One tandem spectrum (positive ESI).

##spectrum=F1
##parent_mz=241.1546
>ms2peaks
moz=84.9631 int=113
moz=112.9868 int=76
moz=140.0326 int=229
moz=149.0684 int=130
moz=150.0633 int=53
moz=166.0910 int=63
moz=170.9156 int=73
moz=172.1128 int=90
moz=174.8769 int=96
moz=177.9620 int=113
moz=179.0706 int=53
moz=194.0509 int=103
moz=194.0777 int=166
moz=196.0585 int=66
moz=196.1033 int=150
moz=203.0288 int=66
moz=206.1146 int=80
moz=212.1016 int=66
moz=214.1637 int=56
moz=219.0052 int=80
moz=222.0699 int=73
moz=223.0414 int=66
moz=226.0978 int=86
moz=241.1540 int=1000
Tentative composition C12H21N2O3+. RT 31 s.

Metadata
Organism or sample type: Homo sapiens
Mass spectrometer: maXis
Study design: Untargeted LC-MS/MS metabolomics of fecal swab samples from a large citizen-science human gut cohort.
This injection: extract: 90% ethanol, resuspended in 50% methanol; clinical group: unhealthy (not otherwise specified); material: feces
Study: AmericanGut3K dataset
